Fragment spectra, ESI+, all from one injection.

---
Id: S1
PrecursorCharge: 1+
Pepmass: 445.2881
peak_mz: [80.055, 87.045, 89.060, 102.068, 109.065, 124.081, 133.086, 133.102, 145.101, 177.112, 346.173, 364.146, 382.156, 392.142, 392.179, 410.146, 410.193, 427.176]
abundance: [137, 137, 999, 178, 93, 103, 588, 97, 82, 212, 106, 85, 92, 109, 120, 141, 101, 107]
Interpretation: By mass alone: 145.101 C11H13+, 133.102 C10H13+, 133.086 C6H13O3+, 109.065 C7H9O+, 89.060 C4H9O2+, 87.045 C4H7O2+. No formula scored well. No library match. tR 5.4 min.

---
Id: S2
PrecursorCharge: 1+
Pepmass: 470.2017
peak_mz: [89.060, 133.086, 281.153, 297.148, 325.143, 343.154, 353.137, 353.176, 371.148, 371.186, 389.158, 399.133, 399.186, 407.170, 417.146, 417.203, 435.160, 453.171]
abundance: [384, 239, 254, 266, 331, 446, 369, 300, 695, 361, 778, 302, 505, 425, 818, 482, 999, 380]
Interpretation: Ion formula C22H32NO10+; adduct and structure open. tR 5.4 min.

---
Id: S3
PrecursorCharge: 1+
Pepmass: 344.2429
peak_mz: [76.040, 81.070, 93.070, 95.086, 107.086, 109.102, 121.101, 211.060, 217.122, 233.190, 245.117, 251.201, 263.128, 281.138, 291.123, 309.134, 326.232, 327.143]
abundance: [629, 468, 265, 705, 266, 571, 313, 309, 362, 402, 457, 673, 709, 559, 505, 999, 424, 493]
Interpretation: Ion C18H34NO5+, likely [M+H]+ of C18H33NO5; structure open. Class: Carboxylic acids and derivatives. tR 5.4 min.
Annotated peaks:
m/z 76.040 C2H6NO2+
m/z 81.070 C6H9+
m/z 93.070 C7H9+
m/z 95.086 C7H11+
m/z 107.086 C8H11+
m/z 109.102 C8H13+
m/z 121.101 C9H13+
m/z 233.190 C16H25O+
m/z 251.201 C16H27O2+ (C2H7NO3 lost)
m/z 326.232 C18H32NO4+ (H2O lost)
Ranked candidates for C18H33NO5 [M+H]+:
12% O=C(O)CNC(=O)CCCCCCCCC(=O)CCCCCCO (in silico)
3% 16-(carboxymethylamino)-16-oxohexadecanoic acid, O=C(O)CCCCCCCCCCCCCCC(=O)NCC(=O)O (in silico)
85% not listed

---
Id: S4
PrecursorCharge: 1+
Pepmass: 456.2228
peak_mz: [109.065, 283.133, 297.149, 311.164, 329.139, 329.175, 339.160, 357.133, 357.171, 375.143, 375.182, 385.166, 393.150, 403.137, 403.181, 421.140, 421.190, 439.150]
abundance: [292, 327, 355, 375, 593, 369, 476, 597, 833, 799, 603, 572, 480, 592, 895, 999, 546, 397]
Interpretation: Ion C22H34NO9+, likely [M+NH4]+ of C22H30O9; structure open. tR 5.4 min.
Annotated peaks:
m/z 109.065 C7H9O+
m/z 297.149 C19H21O3+
m/z 311.164 C20H23O3+
m/z 329.139 C19H21O5+
m/z 329.175 C20H25O4+
m/z 339.160 C21H23O4+
m/z 357.171 C21H25O5+ (CH9NO4 lost)
m/z 375.182 C21H27O6+ (CH7NO3 lost)
m/z 385.166 C22H25O6+ (H9NO3 lost)

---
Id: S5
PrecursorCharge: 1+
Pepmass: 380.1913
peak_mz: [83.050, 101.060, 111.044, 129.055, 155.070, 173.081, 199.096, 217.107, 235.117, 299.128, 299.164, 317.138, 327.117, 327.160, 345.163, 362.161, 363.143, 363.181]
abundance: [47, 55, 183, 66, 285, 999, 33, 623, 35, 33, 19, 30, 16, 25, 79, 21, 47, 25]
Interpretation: Likely O=C(O)CCCCC(=O)OCCOCCOC(=O)CCCCC(=O)O (C16H26O9, [M+NH4]+). Class: Carboxylic acids and derivatives. tR 5.6 min.
Annotated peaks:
m/z 83.050 C5H7O+
m/z 101.060 C5H9O2+ (*CCCCC(=O)O)
m/z 111.044 C6H7O2+
m/z 129.055 C6H9O3+ (*C(=O)CCCCC(=O)O)
m/z 155.070 C8H11O3+
m/z 173.081 C8H13O4+ (*CCOC(=O)CCCCC(=O)O)
m/z 217.107 C10H17O5+ (*CCOCCOC(=O)CCCCC(=O)O)
Ranked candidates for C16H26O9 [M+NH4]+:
77% O=C(O)CCCCC(=O)OCCOCCOC(=O)CCCCC(=O)O
23% not listed

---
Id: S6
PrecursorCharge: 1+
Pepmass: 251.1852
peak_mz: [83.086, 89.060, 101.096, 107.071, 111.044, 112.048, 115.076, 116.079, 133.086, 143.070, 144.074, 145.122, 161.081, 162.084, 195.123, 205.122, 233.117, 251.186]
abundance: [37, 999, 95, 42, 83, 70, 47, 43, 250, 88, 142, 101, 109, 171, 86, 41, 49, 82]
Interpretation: [M+H]+ of C12H26O5; best candidate, uncertain: Tetraethyleneglycol monobutyl ether, CCCCOCCOCCOCCOCCO. Class: Organooxygen compounds. tR 5.6 min.
Annotated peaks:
m/z 89.060 C4H9O2+
m/z 101.096 C6H13O+
m/z 107.071 C4H11O3+
m/z 111.044 C6H7O2+
m/z 115.076 C6H11O2+
m/z 133.086 C6H13O3+
m/z 145.122 C8H17O2+
m/z 195.123 C8H19O5+ (C4H8 lost)
m/z 251.186 precursor
Ranked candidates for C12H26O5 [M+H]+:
52% Tetraethyleneglycol monobutyl ether, CCCCOCCOCCOCCOCCO
48% not listed

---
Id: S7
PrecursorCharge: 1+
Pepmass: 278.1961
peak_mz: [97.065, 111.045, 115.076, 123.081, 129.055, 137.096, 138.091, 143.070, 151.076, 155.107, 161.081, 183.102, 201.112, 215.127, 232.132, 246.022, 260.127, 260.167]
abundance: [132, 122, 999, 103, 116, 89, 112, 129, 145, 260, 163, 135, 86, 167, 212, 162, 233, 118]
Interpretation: Ion C13H28NO5+, likely [M+NH4]+ of C13H24O5; structure open. A better scan would help confirm this. tR 5.6 min.
Annotated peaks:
m/z 97.065 C6H9O+
m/z 111.045 C6H7O2+
m/z 115.076 C6H11O2+
m/z 123.081 C8H11O+
m/z 129.055 C6H9O3+
m/z 137.096 C9H13O+
m/z 143.070 C7H11O3+
m/z 151.076 C9H11O2+
m/z 161.081 C7H13O4+
m/z 183.102 C10H15O3+ (C3H13NO2 lost)
m/z 201.112 C10H17O4+ (C3H11NO lost)
m/z 215.127 C11H19O4+ (C2H9NO lost)
Ranked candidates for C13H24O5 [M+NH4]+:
10% O=C(O)CCCCCC(=O)OCCCCCCO (in silico)
5% 6-O-(6-hydroxyhexyl) 1-O-methyl hexanedioate, COC(=O)CCCCC(=O)OCCCCCCO
85% not listed

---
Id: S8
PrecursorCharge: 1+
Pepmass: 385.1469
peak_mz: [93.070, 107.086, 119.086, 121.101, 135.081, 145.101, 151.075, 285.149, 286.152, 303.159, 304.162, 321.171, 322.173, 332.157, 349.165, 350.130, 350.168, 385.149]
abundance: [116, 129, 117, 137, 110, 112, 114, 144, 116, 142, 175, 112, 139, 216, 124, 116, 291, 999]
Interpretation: Tentative composition C16H26NaO9+. This ion alone may not settle the call. tR 5.7 min.
Annotated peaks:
m/z 93.070 C7H9+
m/z 107.086 C8H11+
m/z 119.086 C9H11+
m/z 121.101 C9H13+
m/z 135.081 C9H11O+
m/z 145.101 C11H13+
m/z 151.075 C9H11O2+
m/z 385.149 precursor

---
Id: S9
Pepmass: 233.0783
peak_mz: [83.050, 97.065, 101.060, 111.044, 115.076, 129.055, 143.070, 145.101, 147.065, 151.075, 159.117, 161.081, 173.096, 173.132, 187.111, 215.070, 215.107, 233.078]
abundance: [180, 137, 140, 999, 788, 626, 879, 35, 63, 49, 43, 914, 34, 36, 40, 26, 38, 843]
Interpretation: Tentative composition C11H14NaO4+. tR 5.7 min.
Annotated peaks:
m/z 83.050 C5H7O+
m/z 97.065 C6H9O+
m/z 101.060 C5H9O2+
m/z 111.044 C6H7O2+
m/z 115.076 C6H11O2+
m/z 129.055 C6H9O3+
m/z 143.070 C7H11O3+ (C4H3NaO lost)
m/z 147.065 C6H11O4+ (C5H3Na lost)
m/z 151.075 C9H11O2+ (C2H3NaO2 lost)
m/z 161.081 C7H13O4+ (C4HNa lost)
m/z 233.078 precursor

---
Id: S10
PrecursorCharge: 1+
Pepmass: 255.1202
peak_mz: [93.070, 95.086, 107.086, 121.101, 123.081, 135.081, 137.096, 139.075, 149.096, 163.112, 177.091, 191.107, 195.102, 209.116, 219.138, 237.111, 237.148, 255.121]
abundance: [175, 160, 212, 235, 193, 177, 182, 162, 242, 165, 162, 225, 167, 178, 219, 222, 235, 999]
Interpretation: Tentative composition C11H20NaO5+. A better scan would help confirm this. tR 5.7 min.
Annotated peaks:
m/z 93.070 C7H9+
m/z 95.086 C7H11+
m/z 107.086 C8H11+
m/z 121.101 C9H13+
m/z 123.081 C8H11O+
m/z 135.081 C9H11O+
m/z 137.096 C9H13O+
m/z 139.075 C8H11O2+
m/z 149.096 C10H13O+
m/z 163.112 C11H15O+ (H5NaO4 lost)
m/z 177.091 C11H13O2+ (H7NaO3 lost)
m/z 195.102 C11H15O3+ (H5NaO2 lost)
m/z 237.111 C11H18NaO4+ (H2O lost)
m/z 255.121 precursor

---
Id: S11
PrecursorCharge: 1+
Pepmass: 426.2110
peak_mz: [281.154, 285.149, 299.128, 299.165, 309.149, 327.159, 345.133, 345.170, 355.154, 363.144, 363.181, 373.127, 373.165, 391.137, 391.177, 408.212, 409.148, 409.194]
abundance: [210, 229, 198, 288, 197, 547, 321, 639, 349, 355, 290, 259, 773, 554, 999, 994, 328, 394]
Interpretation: Ion C21H32NO8+, likely [M+NH4]+ of C21H28O8; structure open. tR 5.7 min.
Annotated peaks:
m/z 281.154 C19H21O2+
m/z 285.149 C18H21O3+
m/z 299.128 C18H19O4+
m/z 299.165 C19H23O3+
m/z 309.149 C20H21O3+
m/z 327.159 C20H23O4+ (CH9NO4 lost)
m/z 345.133 C19H21O6+ (C2H11NO2 lost)
m/z 345.170 C20H25O5+ (CH7NO3 lost)
m/z 355.154 C21H23O5+ (H9NO3 lost)
m/z 363.144 C19H23O7+ (C2H9NO lost)
m/z 363.181 C20H27O6+ (CH5NO2 lost)
m/z 373.165 C21H25O6+ (2 H2O + NH3 lost)
m/z 391.177 C21H27O7+ (H2O + NH3 lost)

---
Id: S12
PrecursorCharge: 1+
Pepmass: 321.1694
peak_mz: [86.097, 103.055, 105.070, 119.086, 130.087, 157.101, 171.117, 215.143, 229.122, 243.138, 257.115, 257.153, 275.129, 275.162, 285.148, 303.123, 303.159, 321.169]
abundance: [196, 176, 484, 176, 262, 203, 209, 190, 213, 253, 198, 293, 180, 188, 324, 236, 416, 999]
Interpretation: Losses from the precursor: H2O to 303.159, 2 H2O to 285.148, C2H6O to 275.129. By mass alone: 171.117 C13H15+, 157.101 C12H13+, 130.087 C6H12NO2+, 119.086 C9H11+, 105.070 C8H9+, 103.055 C8H7+, 86.097 C5H12N+. No formula scored well. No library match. tR 5.7 min.

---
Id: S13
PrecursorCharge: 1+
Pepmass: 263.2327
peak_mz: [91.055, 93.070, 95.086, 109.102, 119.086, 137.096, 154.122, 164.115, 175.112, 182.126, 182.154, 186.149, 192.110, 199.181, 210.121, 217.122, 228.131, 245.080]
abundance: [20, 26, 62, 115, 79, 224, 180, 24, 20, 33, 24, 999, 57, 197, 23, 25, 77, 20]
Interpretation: Ranked ion formulas (unconfirmed): C13H31N2O3+ (63% of fragment height). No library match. tR 5.8 min.

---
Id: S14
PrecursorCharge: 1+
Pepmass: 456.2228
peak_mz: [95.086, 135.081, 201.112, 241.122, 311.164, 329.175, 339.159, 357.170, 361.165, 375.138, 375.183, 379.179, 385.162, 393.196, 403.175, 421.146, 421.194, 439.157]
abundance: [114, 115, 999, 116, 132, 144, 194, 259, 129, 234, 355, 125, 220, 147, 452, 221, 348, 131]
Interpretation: Ion C22H34NO9+, likely [M+NH4]+ of C22H30O9; structure open. tR 5.8 min.
Annotated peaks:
m/z 95.086 C7H11+
m/z 135.081 C9H11O+
m/z 201.112 C10H17O4+
m/z 241.122 C16H17O2+
m/z 311.164 C20H23O3+
m/z 329.175 C20H25O4+
m/z 339.159 C21H23O4+
m/z 357.170 C21H25O5+ (CH9NO4 lost)
m/z 361.165 C20H25O6+ (C2H9NO3 lost)
m/z 403.175 C22H27O7+ (2 H2O + NH3 lost)

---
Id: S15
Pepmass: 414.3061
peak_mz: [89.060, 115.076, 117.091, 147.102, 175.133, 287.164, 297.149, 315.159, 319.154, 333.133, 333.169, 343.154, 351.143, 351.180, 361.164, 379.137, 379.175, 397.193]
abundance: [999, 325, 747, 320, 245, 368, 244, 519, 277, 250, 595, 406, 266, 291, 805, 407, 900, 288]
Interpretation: Ion C19H44NO8+, likely [M+NH4]+ of C19H40O8; structure open. Much of the strong signal is not assigned to this ion. tR 5.9 min.

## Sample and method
Source given for the study: environmental samples
MS platform: Q Exactive
Study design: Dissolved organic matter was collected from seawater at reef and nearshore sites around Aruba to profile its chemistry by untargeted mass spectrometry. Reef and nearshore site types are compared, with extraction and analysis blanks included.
Material: seawater dissolved organic matter
Setting: reef
Method: C18 reverse phase, Q Exactive
Depth (m): 10
Extract: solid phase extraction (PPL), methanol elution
Data set: DOM samples from Aruba 2019
MassIVE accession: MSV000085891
